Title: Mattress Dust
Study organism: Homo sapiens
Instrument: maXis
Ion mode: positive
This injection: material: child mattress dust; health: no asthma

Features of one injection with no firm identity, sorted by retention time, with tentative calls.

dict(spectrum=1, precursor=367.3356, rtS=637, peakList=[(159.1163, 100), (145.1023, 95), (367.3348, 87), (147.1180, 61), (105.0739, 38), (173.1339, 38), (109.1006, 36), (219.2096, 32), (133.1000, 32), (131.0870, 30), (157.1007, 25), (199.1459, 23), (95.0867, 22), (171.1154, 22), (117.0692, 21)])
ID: Ion C27H43+, likely [M+H-2H2O]+ of C27H46O2; structure open. Confidence 0.89.
Peak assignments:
m/z 95.0867 C7H11+
m/z 109.1006 C8H13+
m/z 117.0692 C9H9+
m/z 131.0870 C10H11+
m/z 133.1000 C10H13+
m/z 145.1023 C11H13+
m/z 147.1180 C11H15+
m/z 157.1007 C12H13+
m/z 159.1163 C12H15+
m/z 171.1154 C13H15+
m/z 173.1339 C13H17+
m/z 199.1459 C15H19+
m/z 219.2096 C16H27+
m/z 367.3348 C27H43+ precursor
Ranked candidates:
7alpha-Hydroxycholesterol, CC(C)CCCC(C)C1CCC2C3C(O)C=C4CC(O)CCC4(C)C3CCC12C as [M+H-2H2O]+ (30%)
CC(C)CCCC(C)C1CCC2C3=CC=C4C=CCCC4(C)C3CCC21C as [M+H]+ (8%)
4beta-hydroxy-cholesterol (LMST01010014), CC(C)CCCC(C)C1CCC2C3CC=C4C(O)C(O)CCC4(C)C3CCC12C as [M+H-2H2O]+ (4%)
CC(C)CCCC(C)C1CCC2C3C(O)C=C4C=CCCC4(C)C3CCC12C as [M+H-H2O]+ (4%)
CC(C)CCCC(C)C1CCC2C3CC=C4CC(O)CC(O)C4(C)C3CCC12C as [M+H-2H2O]+ (4%)
not listed (50%)

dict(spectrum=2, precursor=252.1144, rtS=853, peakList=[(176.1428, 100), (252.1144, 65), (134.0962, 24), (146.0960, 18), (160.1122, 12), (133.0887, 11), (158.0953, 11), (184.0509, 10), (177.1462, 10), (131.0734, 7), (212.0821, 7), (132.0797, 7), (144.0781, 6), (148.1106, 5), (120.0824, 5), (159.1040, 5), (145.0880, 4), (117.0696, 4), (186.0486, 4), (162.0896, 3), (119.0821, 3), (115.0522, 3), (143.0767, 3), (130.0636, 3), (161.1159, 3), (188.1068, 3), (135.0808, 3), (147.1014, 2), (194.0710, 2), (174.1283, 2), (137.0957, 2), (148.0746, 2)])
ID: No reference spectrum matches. Candidate ion formulas, none certain: C14H19ClNO+ 0.37.

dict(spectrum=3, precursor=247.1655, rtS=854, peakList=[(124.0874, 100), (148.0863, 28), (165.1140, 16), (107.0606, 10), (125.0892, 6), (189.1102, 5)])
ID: Ion formula probably C12H19N6+. Confidence 0.74.
Peak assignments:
m/z 107.0606 C6H7N2+
m/z 124.0874 C6H10N3+
m/z 148.0863 C8H10N3+
m/z 165.1140 C8H13N4+
